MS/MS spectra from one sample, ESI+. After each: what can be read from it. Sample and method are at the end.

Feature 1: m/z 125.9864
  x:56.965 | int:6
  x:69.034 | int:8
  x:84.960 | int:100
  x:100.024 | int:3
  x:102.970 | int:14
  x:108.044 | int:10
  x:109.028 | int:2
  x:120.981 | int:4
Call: Probably not a sample metabolite as such: calcium adduct ion, CaC3H4NO2+. Eluted at 17 s.

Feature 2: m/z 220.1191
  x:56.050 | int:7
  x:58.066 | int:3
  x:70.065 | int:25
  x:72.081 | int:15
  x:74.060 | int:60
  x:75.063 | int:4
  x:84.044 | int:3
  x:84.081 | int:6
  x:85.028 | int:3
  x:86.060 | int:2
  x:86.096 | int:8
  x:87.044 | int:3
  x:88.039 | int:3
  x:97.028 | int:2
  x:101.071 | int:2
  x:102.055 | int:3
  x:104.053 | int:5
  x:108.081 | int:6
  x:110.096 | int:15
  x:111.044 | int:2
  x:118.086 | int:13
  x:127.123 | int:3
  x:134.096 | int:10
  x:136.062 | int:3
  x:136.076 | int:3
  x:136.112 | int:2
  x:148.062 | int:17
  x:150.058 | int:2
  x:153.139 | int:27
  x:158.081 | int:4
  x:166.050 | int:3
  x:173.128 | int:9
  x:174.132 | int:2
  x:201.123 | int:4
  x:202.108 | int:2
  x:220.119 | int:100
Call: Likely Zeatin, CC(=CCNc1nc[nH]c2ncnc1-2)CO (C10H13N5O, [M+H]+). Class: Imidazopyrimidines. This scan alone may not settle the call. Eluted at 21 s.
Possible structures for C10H13N5O [M+H]+ (probability): Zeatin, CC(=CCNc1nc[nH]c2ncnc1-2)CO, p=79%; not listed, p=21%
Peak assignments: 56.050 C3H6N+; 58.066 C3H8N+; 70.065 C4H8N+; 72.081 C4H10N+; 74.060 C3H8NO+; 84.044 C4H6NO+; 84.081 C5H10N+; 108.081 C7H10N+; 110.096 C7H12N+; 136.062 C5H6N5+ protonated adenine; 136.076 C8H10NO+ loss of C2H4N4; 148.062 C6H6N5+ (*CNc1nc[nH]c2ncnc1-2); 220.119 precursor

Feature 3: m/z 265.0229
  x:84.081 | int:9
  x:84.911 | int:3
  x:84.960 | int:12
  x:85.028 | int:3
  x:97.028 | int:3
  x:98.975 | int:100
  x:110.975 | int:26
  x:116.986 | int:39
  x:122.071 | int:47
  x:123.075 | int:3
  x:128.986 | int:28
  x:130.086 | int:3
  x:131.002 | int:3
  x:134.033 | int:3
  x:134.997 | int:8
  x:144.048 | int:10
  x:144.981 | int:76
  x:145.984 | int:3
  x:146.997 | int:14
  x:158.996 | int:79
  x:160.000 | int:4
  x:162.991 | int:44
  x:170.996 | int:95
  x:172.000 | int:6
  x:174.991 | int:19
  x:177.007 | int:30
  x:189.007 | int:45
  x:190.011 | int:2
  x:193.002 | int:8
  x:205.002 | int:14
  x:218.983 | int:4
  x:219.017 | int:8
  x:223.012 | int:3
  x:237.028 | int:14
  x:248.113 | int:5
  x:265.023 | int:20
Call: Probably not a sample metabolite as such: calcium adduct ion, CaC7H13O8+. Eluted at 16 s.

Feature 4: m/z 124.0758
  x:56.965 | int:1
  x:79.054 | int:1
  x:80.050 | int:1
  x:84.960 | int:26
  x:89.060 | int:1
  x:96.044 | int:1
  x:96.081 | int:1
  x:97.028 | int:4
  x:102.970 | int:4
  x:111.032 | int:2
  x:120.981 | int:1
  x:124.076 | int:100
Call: Composition C7H10NO+; not identified further. This scan alone may not settle the call. Eluted at 22 s.

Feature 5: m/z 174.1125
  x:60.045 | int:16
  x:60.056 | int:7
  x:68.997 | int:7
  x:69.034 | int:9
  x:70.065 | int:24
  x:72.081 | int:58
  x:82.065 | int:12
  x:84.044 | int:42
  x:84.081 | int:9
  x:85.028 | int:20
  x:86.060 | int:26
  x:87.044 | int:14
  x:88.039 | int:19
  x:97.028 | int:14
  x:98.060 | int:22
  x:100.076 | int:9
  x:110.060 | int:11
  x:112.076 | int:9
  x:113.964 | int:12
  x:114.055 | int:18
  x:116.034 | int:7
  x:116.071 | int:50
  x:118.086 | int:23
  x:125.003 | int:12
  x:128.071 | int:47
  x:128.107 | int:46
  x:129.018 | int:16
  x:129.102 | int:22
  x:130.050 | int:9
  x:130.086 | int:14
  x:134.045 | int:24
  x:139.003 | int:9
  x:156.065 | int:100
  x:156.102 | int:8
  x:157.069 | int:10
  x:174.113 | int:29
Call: C8H16NO3+; most likely C8H15NO3 as [M+H]+. No structure assigned. Eluted at 20 s.
Peak assignments: 60.045 C2H6NO+; 68.997 C3HO2+; 69.034 C4H5O+; 70.065 C4H8N+; 72.081 C4H10N+; 82.065 C5H8N+ loss of C3H8O3; 84.044 C4H6NO+ loss of C4H10O2; 84.081 C5H10N+ loss of C3H6O3; 85.028 C4H5O2+ loss of C4H11NO; 86.060 C4H8NO+ loss of C4H8O2; 87.044 C4H7O2+ loss of C4H9NO; 88.039 C3H6NO2+ loss of C5H10O; 97.028 C5H5O2+ loss of C3H11NO; 98.060 C5H8NO+ loss of C3H8O2; 100.076 C5H10NO+ loss of C3H6O2; 110.060 C6H8NO+ loss of C2H8O2; 112.076 C6H10NO+ loss of C2H6O2; 114.055 C5H8NO2+ loss of C3H8O; 116.034 C4H6NO3+ loss of C4H10; 116.071 C5H10NO2+ loss of C3H6O; 118.086 C5H12NO2+ loss of C3H4O; 128.071 C6H10NO2+ loss of C2H6O; 128.107 C7H14NO+ loss of CH2O2; 130.050 C5H8NO3+ loss of C3H8; 130.086 C6H12NO2+ loss of C2H4O; 156.102 C8H14NO2+ loss of H2O; 174.113 precursor

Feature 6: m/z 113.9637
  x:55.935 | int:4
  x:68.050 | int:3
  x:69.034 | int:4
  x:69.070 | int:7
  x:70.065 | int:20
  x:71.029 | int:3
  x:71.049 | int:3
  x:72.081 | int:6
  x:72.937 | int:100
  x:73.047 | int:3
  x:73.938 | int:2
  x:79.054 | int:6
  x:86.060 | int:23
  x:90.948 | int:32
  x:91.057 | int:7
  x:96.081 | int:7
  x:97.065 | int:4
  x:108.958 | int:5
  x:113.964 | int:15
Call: Probably not a sample metabolite as such: iron adduct ion, FeC2H4NO+. Eluted at 23 s.

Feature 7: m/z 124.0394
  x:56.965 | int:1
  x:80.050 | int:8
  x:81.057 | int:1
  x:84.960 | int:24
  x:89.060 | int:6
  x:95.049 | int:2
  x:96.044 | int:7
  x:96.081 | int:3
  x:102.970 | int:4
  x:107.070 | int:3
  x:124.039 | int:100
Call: Likely nicotinic acid, O=C(O)c1cccnc1 (C6H5NO2, [M+H]+). Eluted at 20 s.

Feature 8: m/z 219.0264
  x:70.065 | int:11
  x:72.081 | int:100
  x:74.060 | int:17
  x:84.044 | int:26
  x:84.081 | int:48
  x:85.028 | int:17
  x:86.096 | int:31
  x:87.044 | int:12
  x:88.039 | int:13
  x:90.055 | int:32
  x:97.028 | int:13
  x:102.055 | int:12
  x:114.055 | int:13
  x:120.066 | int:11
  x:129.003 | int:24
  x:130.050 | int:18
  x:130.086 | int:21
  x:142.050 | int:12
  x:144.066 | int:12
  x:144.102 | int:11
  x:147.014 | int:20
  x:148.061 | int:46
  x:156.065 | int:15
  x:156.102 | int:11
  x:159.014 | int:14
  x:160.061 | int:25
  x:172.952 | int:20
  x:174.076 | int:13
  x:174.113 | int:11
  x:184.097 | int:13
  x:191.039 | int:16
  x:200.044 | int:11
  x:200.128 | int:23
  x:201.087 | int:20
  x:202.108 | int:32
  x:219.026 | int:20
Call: By mass alone: 142.050 C6H8NO3+, 130.050 C5H8NO3+, 114.055 C5H8NO2+, 102.055 C4H8NO2+, 97.028 C5H5O2+, 90.055 C3H8NO2+, 88.039 C3H6NO2+, 85.028 C4H5O2+, 84.044 C4H6NO+, 74.060 C3H8NO+, 70.065 C4H8N+. Eluted at 17 s.

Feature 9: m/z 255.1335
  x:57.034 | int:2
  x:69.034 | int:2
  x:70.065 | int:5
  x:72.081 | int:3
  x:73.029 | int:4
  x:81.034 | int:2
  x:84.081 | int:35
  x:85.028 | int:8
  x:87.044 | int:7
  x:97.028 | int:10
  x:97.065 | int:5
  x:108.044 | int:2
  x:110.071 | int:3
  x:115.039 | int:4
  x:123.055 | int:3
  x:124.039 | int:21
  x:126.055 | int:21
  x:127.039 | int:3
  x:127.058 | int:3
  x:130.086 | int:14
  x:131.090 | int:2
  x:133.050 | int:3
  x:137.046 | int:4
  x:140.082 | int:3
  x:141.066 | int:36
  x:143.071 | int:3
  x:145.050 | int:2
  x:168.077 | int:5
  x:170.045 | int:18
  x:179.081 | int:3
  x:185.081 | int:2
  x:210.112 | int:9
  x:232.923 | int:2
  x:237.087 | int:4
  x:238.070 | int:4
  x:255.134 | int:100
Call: Composition C12H19N2O4+; not identified further. This scan alone may not settle the call. Eluted at 19 s.
Peak assignments: 57.034 C3H5O+; 69.034 C4H5O+; 70.065 C4H8N+; 72.081 C4H10N+; 73.029 C3H5O2+; 81.034 C5H5O+; 84.081 C5H10N+; 85.028 C4H5O2+; 87.044 C4H7O2+; 97.028 C5H5O2+; 97.065 C6H9O+; 108.044 C6H6NO+; 115.039 C5H7O3+; 123.055 C6H7N2O+; 124.039 C6H6NO2+; 126.055 C6H8NO2+; 127.039 C6H7O3+; 130.086 C6H12NO2+; 133.050 C5H9O4+; 141.066 C6H9N2O2+; 145.050 C6H9O4+; 170.045 C7H8NO4+ loss of C5H11N; 179.081 C9H11N2O2+ loss of C3H8O2; 185.081 C9H13O4+ loss of C3H6N2; 210.112 C11H16NO3+ loss of CH3NO; 255.134 precursor

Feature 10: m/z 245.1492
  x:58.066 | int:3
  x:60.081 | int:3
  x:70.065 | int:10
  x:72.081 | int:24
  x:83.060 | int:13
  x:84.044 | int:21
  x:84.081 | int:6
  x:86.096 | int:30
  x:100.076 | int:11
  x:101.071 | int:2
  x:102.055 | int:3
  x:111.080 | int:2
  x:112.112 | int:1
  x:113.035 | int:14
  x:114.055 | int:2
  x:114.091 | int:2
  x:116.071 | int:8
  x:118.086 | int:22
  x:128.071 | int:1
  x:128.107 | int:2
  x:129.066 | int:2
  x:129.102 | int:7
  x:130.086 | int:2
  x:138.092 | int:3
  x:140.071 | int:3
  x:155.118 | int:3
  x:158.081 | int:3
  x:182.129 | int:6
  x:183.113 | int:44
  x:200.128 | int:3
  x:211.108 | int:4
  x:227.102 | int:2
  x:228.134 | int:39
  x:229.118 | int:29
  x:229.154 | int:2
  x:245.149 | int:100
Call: C11H21N2O4+; most likely C11H20N2O4 as [M+H]+. No structure assigned. Class: Carboxylic acids and derivatives. Eluted at 21 s.
Peak assignments: 58.066 C3H8N+; 60.081 C3H10N+; 70.065 C4H8N+; 72.081 C4H10N+; 83.060 C4H7N2+; 84.044 C4H6NO+; 84.081 C5H10N+; 86.096 C5H12N+; 100.076 C5H10NO+; 101.071 C4H9N2O+; 102.055 C4H8NO2+; 113.035 C4H5N2O2+; 114.055 C5H8NO2+; 114.091 C6H12NO+; 116.071 C5H10NO2+; 118.086 C5H12NO2+; 129.066 C5H9N2O2+; 129.102 C6H13N2O+; 130.086 C6H12NO2+; 138.092 C8H12NO+; 140.071 C7H10NO2+; 155.118 C8H15N2O+ loss of C3H6O3; 158.081 C7H12NO3+ loss of C4H9NO; 183.113 C9H15N2O2+ loss of C2H6O2; 200.128 C10H18NO3+ loss of CH3NO; 211.108 C10H15N2O3+ loss of CH6O; 229.118 C10H17N2O4+ loss of CH4; 245.149 precursor

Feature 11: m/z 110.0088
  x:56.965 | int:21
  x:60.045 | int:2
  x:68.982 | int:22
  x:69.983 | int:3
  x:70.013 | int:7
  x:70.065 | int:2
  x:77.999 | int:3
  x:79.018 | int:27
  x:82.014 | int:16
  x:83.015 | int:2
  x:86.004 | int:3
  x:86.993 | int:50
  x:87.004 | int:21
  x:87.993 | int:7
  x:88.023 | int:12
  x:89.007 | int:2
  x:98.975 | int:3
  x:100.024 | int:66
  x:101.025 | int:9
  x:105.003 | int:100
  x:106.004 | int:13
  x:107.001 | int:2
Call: Probably not a sample metabolite as such: magnesium adduct ion, MgC3H4NO2+. Eluted at 16 s.

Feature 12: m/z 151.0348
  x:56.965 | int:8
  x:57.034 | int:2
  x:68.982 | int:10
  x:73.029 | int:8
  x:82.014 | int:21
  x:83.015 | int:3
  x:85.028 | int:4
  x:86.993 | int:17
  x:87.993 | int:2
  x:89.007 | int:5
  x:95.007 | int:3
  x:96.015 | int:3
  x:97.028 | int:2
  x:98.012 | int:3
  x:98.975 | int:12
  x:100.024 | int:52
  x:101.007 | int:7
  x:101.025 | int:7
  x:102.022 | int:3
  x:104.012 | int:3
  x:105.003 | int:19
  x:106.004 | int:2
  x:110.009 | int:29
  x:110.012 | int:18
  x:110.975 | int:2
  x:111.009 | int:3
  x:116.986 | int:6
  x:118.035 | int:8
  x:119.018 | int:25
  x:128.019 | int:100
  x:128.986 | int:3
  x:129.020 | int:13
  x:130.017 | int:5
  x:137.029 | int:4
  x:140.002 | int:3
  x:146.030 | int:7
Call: Probably not a sample metabolite as such: magnesium adduct ion, MgC5H7N2O2+. Eluted at 15 s.

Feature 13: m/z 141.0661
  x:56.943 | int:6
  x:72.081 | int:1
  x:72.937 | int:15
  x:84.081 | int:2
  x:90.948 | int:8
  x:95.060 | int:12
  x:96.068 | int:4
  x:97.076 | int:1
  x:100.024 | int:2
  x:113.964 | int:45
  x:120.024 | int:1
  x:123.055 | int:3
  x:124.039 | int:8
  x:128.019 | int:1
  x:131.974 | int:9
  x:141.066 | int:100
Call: Ion formula probably C6H9N2O2+. Eluted at 18 s.

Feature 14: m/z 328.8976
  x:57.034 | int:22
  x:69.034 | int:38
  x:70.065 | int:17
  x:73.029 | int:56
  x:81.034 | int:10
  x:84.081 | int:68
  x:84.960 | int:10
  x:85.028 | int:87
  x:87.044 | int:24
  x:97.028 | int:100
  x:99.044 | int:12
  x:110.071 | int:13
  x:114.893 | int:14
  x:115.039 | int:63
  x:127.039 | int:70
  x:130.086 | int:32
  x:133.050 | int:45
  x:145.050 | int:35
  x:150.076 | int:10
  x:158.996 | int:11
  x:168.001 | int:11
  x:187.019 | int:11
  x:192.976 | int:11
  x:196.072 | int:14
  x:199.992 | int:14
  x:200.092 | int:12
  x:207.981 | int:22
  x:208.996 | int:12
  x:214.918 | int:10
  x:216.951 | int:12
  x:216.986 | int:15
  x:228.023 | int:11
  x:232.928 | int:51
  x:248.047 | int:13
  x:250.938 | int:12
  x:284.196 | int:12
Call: By mass alone: 127.039 C6H7O3+, 115.039 C5H7O3+, 110.071 C5H8N3+, 99.044 C5H7O2+, 97.028 C5H5O2+, 87.044 C4H7O2+, 85.028 C4H5O2+, 84.081 C5H10N+, 81.034 C5H5O+, 73.029 C3H5O2+, 70.065 C4H8N+, 69.034 C4H5O+, 57.034 C3H5O+. Eluted at 15 s.

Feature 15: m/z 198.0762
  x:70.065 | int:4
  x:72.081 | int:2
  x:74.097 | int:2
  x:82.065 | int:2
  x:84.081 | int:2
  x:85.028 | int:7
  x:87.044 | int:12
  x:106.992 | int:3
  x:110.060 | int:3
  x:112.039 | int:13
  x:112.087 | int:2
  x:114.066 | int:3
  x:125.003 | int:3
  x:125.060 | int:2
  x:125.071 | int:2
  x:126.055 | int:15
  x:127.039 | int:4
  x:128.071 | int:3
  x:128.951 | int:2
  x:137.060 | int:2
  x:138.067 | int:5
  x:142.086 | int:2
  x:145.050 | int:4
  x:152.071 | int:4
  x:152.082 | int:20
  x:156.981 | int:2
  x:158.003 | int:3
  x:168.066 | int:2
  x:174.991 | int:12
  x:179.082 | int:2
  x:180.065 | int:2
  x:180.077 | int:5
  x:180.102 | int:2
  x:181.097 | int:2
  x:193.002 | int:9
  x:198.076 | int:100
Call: Losses from the precursor: H2O to 180.065, CH2O to 168.066, CH2O2 to 152.071. By mass alone: 168.066 C8H10NO3+, 152.082 C7H10N3O+, 152.071 C8H10NO2+, 145.050 C6H9O4+, 142.086 C7H12NO2+, 138.067 C6H8N3O+, 137.060 C8H9O2+, 128.071 C6H10NO2+, 127.039 C6H7O3+, 126.055 C6H8NO2+, 125.071 C6H9N2O+, 125.060 C7H9O2+, 112.039 C5H6NO2+, 110.060 C6H8NO+, 87.044 C4H7O2+, 85.028 C4H5O2+, 84.081 C5H10N+, 82.065 C5H8N+, 72.081 C4H10N+, 70.065 C4H8N+. Eluted at 23 s.

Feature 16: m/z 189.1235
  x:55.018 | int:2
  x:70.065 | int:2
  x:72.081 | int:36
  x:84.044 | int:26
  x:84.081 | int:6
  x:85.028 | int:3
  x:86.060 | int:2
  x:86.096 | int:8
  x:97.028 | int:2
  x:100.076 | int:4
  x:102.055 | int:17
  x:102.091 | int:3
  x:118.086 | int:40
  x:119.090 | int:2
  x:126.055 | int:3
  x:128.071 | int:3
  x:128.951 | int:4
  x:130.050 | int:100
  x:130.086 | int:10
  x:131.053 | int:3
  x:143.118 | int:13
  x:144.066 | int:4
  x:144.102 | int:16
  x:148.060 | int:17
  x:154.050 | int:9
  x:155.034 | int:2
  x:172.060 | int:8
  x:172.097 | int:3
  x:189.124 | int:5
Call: C8H17N2O3+; most likely C8H16N2O3 as [M+H]+. No structure assigned. Eluted at 22 s.
Peak assignments: 72.081 C4H10N+; 84.044 C4H6NO+; 84.081 C5H10N+; 86.096 C5H12N+; 100.076 C5H10NO+ loss of C3H7NO2; 102.055 C4H8NO2+ loss of C4H9NO; 118.086 C5H12NO2+ loss of C3H5NO; 130.050 C5H8NO3+ loss of C3H9N; 130.086 C6H12NO2+ loss of C2H5NO; 143.118 C7H15N2O+ loss of CH2O2; 144.066 C6H10NO3+ loss of C2H7N; 144.102 C7H14NO2+ loss of CH3NO; 189.124 precursor

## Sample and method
Organism or sample type: Homo sapiens
Instrument: Q Exactive
Preparation in this study: Stool extracts, untargeted LC-MS/MS on a Q Exactive, positive mode, 2 µL injection; samples run in two plates with blanks and QC mixes.
Sample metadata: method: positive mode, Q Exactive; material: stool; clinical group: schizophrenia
Title: Schizophrenia and aging study
